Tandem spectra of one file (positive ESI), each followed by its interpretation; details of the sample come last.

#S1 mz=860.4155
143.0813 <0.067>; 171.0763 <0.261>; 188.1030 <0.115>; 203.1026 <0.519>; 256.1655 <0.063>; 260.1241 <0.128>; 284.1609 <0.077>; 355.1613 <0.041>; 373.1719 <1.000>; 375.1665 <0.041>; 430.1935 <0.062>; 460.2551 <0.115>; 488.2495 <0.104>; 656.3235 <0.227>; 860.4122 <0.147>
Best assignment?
Ion C39H58N9O13+, likely [M+H]+ of C39H57N9O13; structure open. Likely class: Polypeptides. Elutes at 3.9 min.
Assigned peaks: 143.0813: C6H11N2O2+; 171.0763: C7H11N2O3+; 188.1030: C7H14N3O3+; 203.1026: C8H15N2O4+; 256.1655: C12H22N3O3+; 260.1241: C10H18N3O5+; 860.4122: precursor

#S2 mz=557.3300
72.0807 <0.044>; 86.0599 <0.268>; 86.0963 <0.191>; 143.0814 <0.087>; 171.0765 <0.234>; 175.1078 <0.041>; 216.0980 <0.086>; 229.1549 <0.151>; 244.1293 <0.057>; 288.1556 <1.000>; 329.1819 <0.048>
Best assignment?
Ion C25H45N6O8+, likely [M+H]+ of C25H44N6O8; structure open. Elutes at 3.9 min.
Assigned peaks: 72.0807: C4H10N+; 86.0599: C4H8NO+; 86.0963: C5H12N+; 143.0814: C6H11N2O2+; 171.0765: C7H11N2O3+; 175.1078: C7H15N2O3+; 216.0980: C8H14N3O4+; 229.1549: C11H21N2O3+; 244.1293: C10H18N3O4+; 288.1556: C12H22N3O5+; 329.1819: C14H25N4O5+

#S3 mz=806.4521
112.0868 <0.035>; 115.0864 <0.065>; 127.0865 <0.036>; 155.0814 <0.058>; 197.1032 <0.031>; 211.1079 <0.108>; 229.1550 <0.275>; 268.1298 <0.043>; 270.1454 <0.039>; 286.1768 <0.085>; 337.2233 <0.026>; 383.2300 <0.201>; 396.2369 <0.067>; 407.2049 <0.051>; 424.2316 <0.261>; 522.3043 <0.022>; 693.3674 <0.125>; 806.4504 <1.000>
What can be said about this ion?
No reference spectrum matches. Formula: undetermined. By mass alone: 155.0814 C7H11N2O2+, 127.0865 C6H11N2O+, 115.0864 C5H11N2O+, 112.0868 C5H10N3+. Elutes at 4.0 min.

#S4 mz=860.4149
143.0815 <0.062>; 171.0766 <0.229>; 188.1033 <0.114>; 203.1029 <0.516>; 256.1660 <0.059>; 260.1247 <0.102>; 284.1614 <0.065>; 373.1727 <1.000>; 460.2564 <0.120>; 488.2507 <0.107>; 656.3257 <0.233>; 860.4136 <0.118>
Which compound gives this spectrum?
Ion C39H58N9O13+, likely [M+H]+ of C39H57N9O13; structure open. Likely class: Polypeptides. Elutes at 4.0 min.
Assigned peaks: 143.0815: C6H11N2O2+; 171.0766: C7H11N2O3+; 188.1033: C7H14N3O3+; 203.1029: C8H15N2O4+; 256.1660: C12H22N3O3+; 860.4136: precursor

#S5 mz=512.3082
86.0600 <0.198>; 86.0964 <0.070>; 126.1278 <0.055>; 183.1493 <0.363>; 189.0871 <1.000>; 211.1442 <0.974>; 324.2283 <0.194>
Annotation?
Ion formula probably C24H42N5O7+. Elutes at 4.0 min.
Assigned peaks: 86.0600: C4H8NO+; 86.0964: C5H12N+; 126.1278: C8H16N+; 183.1493: C10H19N2O+; 189.0871: C7H13N2O4+; 211.1442: C11H19N2O2+; 324.2283: C17H30N3O3+
Possible structures for C24H41N5O7 [M+H]+ (probability): CC(=O)C(C)(C(N)=O)N(C(=O)CNC(=O)C(CC(C)C)NC(=O)C1CCCN1)C(=O)C(O)CC(C)C: 7%; CC(C)CC1NC(=O)C(CC(C)C)NC(=O)C2CCCN2C(=O)C(CO)NC(=O)C(C(C)O)NC1=O (in silico): 3%; something else: 90%

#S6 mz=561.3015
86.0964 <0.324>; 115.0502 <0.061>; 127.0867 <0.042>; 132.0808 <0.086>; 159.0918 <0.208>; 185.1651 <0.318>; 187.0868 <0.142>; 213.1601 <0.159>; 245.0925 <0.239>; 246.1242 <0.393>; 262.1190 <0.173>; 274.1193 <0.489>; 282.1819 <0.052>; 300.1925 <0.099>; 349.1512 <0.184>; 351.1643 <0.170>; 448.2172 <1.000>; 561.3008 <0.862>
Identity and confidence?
Ion C25H42N6NaO7+, likely [M+Na]+ of C25H42N6O7; structure open. This ion alone may not settle the call. Elutes at 4.0 min.
Assigned peaks: 86.0964: C5H12N+; 115.0502: C4H7N2O2+; 127.0867: C6H11N2O+; 132.0808: C9H10N+; 159.0918: C10H11N2+; 185.1651: C10H21N2O+; 187.0868: C11H11N2O+; 213.1601: C11H21N2O2+; 245.0925: C13H13N2O3+; 246.1242: C13H16N3O2+; 262.1190: C13H16N3O3+; 349.1512: C16H21N4O5+; 351.1643: C14H24N4NaO5+; 448.2172: C19H31N5NaO6+; 561.3008: precursor

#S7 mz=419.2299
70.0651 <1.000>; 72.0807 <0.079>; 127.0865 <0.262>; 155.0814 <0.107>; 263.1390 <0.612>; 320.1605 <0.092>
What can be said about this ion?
Ion C21H31N4O5+, likely [M+H]+ of C21H30N4O5; structure open. Likely class: Polypeptides. A better scan would help confirm this. Elutes at 4.0 min.
Assigned peaks: 70.0651: C4H8N+; 72.0807: C4H10N+; 127.0865: C6H11N2O+; 155.0814: C7H11N2O2+; 263.1390: C14H19N2O3+; 320.1605: C16H22N3O4+ loss of C5H9NO
Possible structures for C21H30N4O5 [M+H]+ (probability): CC(C)C(NC(=O)C1CCCN1C(=O)CN)C(=O)NC(Cc1ccccc1)C(=O)O (in silico): 15%; something else: 85%

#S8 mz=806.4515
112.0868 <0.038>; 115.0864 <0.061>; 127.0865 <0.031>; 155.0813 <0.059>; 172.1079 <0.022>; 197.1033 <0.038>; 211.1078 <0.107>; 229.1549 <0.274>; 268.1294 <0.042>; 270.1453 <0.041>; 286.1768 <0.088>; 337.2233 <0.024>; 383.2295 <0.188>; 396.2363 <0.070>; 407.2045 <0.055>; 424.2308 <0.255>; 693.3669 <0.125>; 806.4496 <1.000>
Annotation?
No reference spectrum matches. Formula: undetermined. By mass alone: 172.1079 C7H14N3O2+, 155.0813 C7H11N2O2+, 127.0865 C6H11N2O+, 115.0864 C5H11N2O+, 112.0868 C5H10N3+. Elutes at 4.0 min.

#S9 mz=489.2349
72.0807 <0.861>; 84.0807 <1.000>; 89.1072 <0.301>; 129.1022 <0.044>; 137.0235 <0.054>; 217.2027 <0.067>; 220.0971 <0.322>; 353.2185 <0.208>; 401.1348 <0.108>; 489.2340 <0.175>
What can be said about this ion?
[M+H]+ of C24H32N4O7, probably Cepaciachelin, NCCCCNC(=O)C(CCCCNC(=O)c1cccc(O)c1O)NC(=O)c1cccc(O)c1O. Likely class: Benzene and substituted derivatives. Elutes at 4.1 min.
Assigned peaks: 72.0807: C4H10N+; 84.0807: C5H10N+; 89.1072: C4H13N2+; 129.1022: C6H13N2O+; 137.0235: C7H5O3+; 217.2027: C10H25N4O+; 220.0971: C12H14NO3+; 353.2185: C17H29N4O4+; 401.1348: C20H21N2O7+ loss of C4H12N2; 489.2340: precursor
Possible structures for C24H32N4O7 [M+H]+ (probability): Cepaciachelin, NCCCCNC(=O)C(CCCCNC(=O)c1cccc(O)c1O)NC(=O)c1cccc(O)c1O: 73%; something else: 27%

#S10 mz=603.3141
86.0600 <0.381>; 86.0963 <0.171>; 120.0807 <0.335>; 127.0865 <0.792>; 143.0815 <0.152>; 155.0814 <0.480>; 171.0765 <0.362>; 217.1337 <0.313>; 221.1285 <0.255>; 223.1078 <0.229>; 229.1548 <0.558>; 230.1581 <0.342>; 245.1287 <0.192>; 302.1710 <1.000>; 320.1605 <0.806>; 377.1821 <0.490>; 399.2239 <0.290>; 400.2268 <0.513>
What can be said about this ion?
Ion formula probably C29H43N6O8+. Elutes at 4.1 min.
Assigned peaks: 86.0600: C4H8NO+; 86.0963: C5H12N+; 120.0807: C8H10N+; 127.0865: C6H11N2O+; 143.0815: C6H11N2O2+; 155.0814: C7H11N2O2+; 171.0765: C7H11N2O3+; 217.1337: C13H17N2O+; 221.1285: C12H17N2O2+; 223.1078: C11H15N2O3+; 229.1548: C11H21N2O3+; 245.1287: C14H17N2O2+; 302.1710: C13H24N3O5+; 320.1605: C16H22N3O4+; 377.1821: C18H25N4O5+; 399.2239: C18H31N4O6+

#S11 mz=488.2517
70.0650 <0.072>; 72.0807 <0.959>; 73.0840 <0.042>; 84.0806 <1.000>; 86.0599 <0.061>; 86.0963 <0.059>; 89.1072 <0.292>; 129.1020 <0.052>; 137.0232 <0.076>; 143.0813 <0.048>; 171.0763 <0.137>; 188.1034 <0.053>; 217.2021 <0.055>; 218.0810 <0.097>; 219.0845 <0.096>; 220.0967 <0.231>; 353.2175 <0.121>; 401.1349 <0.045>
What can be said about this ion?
Ion C24H34N5O6+, likely [M+H]+ of C24H33N5O6; structure open. Likely class: Carboxylic acids and derivatives. A better scan would help confirm this. Elutes at 4.1 min.
Assigned peaks: 70.0650: C4H8N+; 72.0807: C4H10N+; 84.0806: C5H10N+; 86.0599: C4H8NO+; 86.0963: C5H12N+; 89.1072: C4H13N2+; 129.1020: C6H13N2O+; 137.0232: C7H5O3+; 143.0813: C6H11N2O2+; 171.0763: C7H11N2O3+; 188.1034: C7H14N3O3+; 217.2021: C10H25N4O+; 218.0810: C12H12NO3+; 220.0967: C12H14NO3+; 353.2175: C17H29N4O4+
Possible structures for C24H33N5O6 [M+H]+ (probability): CC(C)CC1NC(=O)CNC(=O)C2CC(O)CN2C(=O)C(Cc2ccccc2)NC(=O)CNC1=O (in silico): 8%; CCC(C)C1NC(=O)CNC(=O)C2CC(O)CN2C(=O)C(Cc2ccccc2)NC(=O)CNC1=O (in silico): 6%; something else: 86%

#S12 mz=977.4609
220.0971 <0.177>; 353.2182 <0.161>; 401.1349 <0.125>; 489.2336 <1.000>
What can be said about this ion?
Ion formula probably C48H65N8O14+. This ion alone may not settle the call. Elutes at 4.1 min.
Assigned peaks: 220.0971: C12H14NO3+

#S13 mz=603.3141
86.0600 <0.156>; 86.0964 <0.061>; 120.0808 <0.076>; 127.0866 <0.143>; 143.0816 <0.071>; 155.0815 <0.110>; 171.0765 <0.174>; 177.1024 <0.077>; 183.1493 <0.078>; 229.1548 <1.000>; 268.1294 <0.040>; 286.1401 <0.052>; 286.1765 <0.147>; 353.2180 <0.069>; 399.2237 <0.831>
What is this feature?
Ion C29H43N6O8+, likely [M+H]+ of C29H42N6O8; structure open. Elutes at 4.2 min.
Assigned peaks: 86.0600: C4H8NO+; 86.0964: C5H12N+; 120.0808: C8H10N+; 127.0866: C6H11N2O+; 143.0816: C6H11N2O2+; 155.0815: C7H11N2O2+; 171.0765: C7H11N2O3+; 177.1024: C10H13N2O+; 183.1493: C10H19N2O+; 229.1548: C11H21N2O3+; 268.1294: C12H18N3O4+; 286.1401: C12H20N3O5+; 286.1765: C13H24N3O4+; 399.2237: C18H31N4O6+

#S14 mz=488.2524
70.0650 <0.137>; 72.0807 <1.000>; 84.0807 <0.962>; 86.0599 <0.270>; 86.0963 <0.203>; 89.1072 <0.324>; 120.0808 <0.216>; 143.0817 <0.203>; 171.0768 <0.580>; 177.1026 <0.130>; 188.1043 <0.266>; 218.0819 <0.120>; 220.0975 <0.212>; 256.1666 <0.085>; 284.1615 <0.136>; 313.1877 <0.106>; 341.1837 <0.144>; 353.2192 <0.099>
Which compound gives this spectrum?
Ion C24H34N5O6+, likely [M+H]+ of C24H33N5O6; structure open. A better scan would help confirm this. Elutes at 4.2 min.
Assigned peaks: 70.0650: C4H8N+; 72.0807: C4H10N+; 84.0807: C5H10N+; 86.0599: C4H8NO+; 86.0963: C5H12N+; 89.1072: C4H13N2+; 120.0808: C8H10N+; 143.0817: C6H11N2O2+; 171.0768: C7H11N2O3+; 177.1026: C10H13N2O+; 218.0819: C12H12NO3+; 220.0975: C12H14NO3+; 256.1666: C12H22N3O3+; 284.1615: C13H22N3O4+; 313.1877: C14H25N4O4+; 353.2192: C17H29N4O4+
Possible structures for C24H33N5O6 [M+H]+ (probability): CC(C)CC1NC(=O)CNC(=O)C2CC(O)CN2C(=O)C(Cc2ccccc2)NC(=O)CNC1=O (in silico): 7%; CCC(C)C1NC(=O)CNC(=O)C2CC(O)CN2C(=O)C(Cc2ccccc2)NC(=O)CNC1=O (in silico): 5%; something else: 88%

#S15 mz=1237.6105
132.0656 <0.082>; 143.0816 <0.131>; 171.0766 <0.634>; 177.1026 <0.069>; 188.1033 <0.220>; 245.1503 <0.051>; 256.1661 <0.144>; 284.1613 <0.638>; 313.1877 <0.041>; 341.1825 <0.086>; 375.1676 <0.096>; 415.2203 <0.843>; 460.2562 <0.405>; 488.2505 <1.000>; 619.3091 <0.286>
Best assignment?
Ion C58H85N12O18+, likely [2M+H]+ of C29H42N6O9; structure open. This ion alone may not settle the call. Elutes at 4.2 min.
Assigned peaks: 132.0656: C5H10NO3+; 143.0816: C6H11N2O2+; 171.0766: C7H11N2O3+; 177.1026: C10H13N2O+; 188.1033: C7H14N3O3+; 256.1661: C12H22N3O3+

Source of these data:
Organism: Burkholderia
Mass spectrometer: Orbitrap ID-X
Study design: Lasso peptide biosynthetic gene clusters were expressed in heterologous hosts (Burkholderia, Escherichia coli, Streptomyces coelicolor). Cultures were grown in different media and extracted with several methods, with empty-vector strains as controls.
This injection: medium: 2S4G; method: Orbitrap ID-X LC-MS/MS; extract: butanol
Data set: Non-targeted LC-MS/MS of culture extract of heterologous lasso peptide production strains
